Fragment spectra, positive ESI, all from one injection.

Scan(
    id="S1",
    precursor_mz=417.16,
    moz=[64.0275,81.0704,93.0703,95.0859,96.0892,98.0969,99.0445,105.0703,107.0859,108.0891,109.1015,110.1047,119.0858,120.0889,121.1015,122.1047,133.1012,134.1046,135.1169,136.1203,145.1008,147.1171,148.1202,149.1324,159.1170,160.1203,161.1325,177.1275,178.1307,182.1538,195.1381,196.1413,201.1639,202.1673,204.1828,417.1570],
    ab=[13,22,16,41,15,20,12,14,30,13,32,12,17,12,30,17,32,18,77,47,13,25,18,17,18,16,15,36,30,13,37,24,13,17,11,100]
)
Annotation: By mass alone: 161.1325 C12H17+, 159.1170 C12H15+, 149.1324 C11H17+, 147.1171 C11H15+, 145.1008 C11H13+, 135.1169 C10H15+, 133.1012 C10H13+, 119.0858 C9H11+, 109.1015 C8H13+, 107.0859 C8H11+, 105.0703 C8H9+, 99.0445 C5H7O2+, 98.0969 C6H12N+, 95.0859 C7H11+, 93.0703 C7H9+, 81.0704 C6H9+. It comes off at 6.9 min.

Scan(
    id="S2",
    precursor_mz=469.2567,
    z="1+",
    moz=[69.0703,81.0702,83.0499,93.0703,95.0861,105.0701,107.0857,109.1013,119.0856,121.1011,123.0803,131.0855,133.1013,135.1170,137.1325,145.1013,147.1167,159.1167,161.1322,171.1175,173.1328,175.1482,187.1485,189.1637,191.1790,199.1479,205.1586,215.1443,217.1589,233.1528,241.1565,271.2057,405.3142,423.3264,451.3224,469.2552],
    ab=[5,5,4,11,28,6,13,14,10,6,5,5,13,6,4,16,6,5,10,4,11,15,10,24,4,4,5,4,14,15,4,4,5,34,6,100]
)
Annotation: By mass alone: 173.1328 C13H17+, 171.1175 C13H15+, 161.1322 C12H17+, 159.1167 C12H15+, 147.1167 C11H15+, 145.1013 C11H13+, 137.1325 C10H17+, 135.1170 C10H15+, 133.1013 C10H13+, 131.0855 C10H11+, 123.0803 C8H11O+, 119.0856 C9H11+, 109.1013 C8H13+, 107.0857 C8H11+, 105.0701 C8H9+, 95.0861 C7H11+, 93.0703 C7H9+, 81.0702 C6H9+, 69.0703 C5H9+. It comes off at 6.1 min.

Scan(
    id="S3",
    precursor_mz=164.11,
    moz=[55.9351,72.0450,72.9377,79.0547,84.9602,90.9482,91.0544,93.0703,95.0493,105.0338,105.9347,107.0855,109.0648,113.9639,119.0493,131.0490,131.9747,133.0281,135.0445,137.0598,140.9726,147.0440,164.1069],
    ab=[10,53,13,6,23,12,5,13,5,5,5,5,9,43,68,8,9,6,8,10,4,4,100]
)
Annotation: Not annotated. It comes off at 2.7 min.

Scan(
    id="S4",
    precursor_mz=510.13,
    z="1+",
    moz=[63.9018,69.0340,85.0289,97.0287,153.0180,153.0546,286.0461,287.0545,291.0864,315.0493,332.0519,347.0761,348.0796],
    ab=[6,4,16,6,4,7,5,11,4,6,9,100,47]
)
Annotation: By mass alone: 153.0546 C8H9O3+, 97.0287 C5H5O2+, 85.0289 C4H5O2+. It comes off at 2.2 min.

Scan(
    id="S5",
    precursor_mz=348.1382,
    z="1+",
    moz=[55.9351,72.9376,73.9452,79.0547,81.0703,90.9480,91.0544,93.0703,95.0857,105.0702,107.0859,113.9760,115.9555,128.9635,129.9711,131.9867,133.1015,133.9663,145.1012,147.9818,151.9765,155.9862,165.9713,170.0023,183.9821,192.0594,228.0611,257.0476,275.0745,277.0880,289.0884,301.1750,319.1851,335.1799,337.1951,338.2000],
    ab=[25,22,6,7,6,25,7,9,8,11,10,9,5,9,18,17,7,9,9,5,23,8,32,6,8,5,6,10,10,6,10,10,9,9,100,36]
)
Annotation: By mass alone: 145.1012 C11H13+, 133.1015 C10H13+, 107.0859 C8H11+, 105.0702 C8H9+, 95.0857 C7H11+, 93.0703 C7H9+, 91.0544 C7H7+, 81.0703 C6H9+, 79.0547 C6H7+. It comes off at 5.3 min.

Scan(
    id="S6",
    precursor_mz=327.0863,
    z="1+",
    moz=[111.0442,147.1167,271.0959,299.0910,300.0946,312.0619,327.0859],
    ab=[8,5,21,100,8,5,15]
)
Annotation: By mass alone: 111.0442 C6H7O2+. It comes off at 3.9 min.

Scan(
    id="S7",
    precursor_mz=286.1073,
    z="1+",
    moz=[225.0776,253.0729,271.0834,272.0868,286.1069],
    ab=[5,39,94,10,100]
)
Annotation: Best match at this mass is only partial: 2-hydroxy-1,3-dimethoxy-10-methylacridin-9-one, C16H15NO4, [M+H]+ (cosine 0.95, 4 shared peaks). It comes off at 4.0 min.

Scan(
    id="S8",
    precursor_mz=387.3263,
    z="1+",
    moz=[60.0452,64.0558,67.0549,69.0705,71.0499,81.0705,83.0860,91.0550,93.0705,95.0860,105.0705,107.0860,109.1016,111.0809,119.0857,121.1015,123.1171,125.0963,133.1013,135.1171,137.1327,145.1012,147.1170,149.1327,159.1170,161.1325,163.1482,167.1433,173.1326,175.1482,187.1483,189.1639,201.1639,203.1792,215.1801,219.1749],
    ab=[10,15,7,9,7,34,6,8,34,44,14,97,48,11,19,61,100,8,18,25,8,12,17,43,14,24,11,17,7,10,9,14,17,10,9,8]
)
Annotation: By mass alone: 173.1326 C13H17+, 167.1433 C11H19O+, 163.1482 C12H19+, 161.1325 C12H17+, 159.1170 C12H15+, 149.1327 C11H17+, 147.1170 C11H15+, 145.1012 C11H13+, 137.1327 C10H17+, 135.1171 C10H15+, 133.1013 C10H13+, 125.0963 C8H13O+, 123.1171 C9H15+, 119.0857 C9H11+, 111.0809 C7H11O+, 109.1016 C8H13+, 107.0860 C8H11+, 105.0705 C8H9+, 95.0860 C7H11+, 93.0705 C7H9+, 83.0860 C6H11+, 81.0705 C6H9+. It comes off at 7.0 min.

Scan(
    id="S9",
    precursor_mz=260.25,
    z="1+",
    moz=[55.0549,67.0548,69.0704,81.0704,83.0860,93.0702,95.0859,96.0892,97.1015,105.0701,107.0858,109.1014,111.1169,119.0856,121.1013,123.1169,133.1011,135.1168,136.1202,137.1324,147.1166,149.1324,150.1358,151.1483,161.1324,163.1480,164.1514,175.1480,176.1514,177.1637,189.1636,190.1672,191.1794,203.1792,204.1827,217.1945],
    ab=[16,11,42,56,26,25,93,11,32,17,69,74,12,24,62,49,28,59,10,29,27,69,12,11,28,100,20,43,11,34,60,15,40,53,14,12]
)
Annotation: No annotation. It comes off at 7.2 min.

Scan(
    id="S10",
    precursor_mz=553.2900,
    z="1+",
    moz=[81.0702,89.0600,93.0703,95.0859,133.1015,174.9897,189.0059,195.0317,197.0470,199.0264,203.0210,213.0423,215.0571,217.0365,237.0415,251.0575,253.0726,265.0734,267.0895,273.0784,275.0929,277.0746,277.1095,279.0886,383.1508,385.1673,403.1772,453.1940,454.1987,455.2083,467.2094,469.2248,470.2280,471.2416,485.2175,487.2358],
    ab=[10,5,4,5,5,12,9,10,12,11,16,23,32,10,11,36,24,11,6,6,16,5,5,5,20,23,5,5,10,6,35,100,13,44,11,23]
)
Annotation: By mass alone: 95.0859 C7H11+, 89.0600 C4H9O2+, 81.0702 C6H9+. It comes off at 6.9 min.

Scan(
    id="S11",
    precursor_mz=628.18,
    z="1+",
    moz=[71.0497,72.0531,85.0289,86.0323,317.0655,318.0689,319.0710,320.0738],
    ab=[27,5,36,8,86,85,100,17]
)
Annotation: By mass alone: 85.0289 C4H5O2+, 71.0497 C4H7O+. It comes off at 2.1 min.

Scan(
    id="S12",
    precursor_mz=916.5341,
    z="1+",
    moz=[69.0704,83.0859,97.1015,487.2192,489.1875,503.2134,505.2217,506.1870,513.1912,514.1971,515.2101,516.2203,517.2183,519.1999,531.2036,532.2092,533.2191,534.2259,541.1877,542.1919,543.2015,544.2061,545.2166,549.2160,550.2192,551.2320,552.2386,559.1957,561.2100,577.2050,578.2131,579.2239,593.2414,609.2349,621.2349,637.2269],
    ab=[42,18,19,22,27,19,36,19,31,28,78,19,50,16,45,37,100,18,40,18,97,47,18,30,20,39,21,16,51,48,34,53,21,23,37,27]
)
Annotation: By mass alone: 97.1015 C7H13+, 83.0859 C6H11+, 69.0704 C5H9+. It comes off at 0.8 min.

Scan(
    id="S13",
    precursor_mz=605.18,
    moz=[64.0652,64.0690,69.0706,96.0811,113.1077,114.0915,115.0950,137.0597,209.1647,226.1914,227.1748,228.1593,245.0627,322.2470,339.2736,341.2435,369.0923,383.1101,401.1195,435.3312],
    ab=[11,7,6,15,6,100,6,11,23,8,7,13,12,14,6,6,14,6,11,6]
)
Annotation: By mass alone: 114.0915 C6H12NO+, 113.1077 C6H13N2+, 96.0811 C6H10N+. It comes off at 2.9 min.

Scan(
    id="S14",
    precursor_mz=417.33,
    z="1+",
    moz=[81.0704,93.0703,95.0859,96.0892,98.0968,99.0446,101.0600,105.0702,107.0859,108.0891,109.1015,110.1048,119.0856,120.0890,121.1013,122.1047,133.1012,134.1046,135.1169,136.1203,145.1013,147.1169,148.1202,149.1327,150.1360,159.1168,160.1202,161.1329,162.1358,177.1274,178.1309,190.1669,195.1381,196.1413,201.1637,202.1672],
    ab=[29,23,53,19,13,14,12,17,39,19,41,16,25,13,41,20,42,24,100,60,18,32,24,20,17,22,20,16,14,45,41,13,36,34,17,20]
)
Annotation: By mass alone: 161.1329 C12H17+, 159.1168 C12H15+, 149.1327 C11H17+, 147.1169 C11H15+, 145.1013 C11H13+, 135.1169 C10H15+, 133.1012 C10H13+, 119.0856 C9H11+, 109.1015 C8H13+, 107.0859 C8H11+, 105.0702 C8H9+, 101.0600 C5H9O2+, 99.0446 C5H7O2+, 98.0968 C6H12N+, 95.0859 C7H11+, 93.0703 C7H9+, 81.0704 C6H9+. It comes off at 6.9 min.

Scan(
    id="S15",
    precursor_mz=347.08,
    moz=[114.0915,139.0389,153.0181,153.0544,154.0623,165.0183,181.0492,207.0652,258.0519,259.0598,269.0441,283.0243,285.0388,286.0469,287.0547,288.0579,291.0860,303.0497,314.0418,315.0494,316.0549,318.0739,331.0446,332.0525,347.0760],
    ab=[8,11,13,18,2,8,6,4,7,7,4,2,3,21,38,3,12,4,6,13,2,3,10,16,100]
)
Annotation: Reads as calcium adduct ion (CaC16H19O6+). Confidence 0.82. It comes off at 2.2 min.

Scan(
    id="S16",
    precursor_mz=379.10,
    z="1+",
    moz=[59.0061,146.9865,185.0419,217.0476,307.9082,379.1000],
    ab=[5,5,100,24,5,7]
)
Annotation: No annotation. It comes off at 1.5 min.

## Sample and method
Source: Euphorbiaceae
MS platform: Q-Exactive Plus
Preparation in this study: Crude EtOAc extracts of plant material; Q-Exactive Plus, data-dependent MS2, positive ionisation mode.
Method: Q-Exactive Plus, ddMS2, positive mode
Extract: ethyl acetate
Setting: New Caledonia
Material: plant crude extract
Dataset: New Caledonian Euphorbiaceae part1
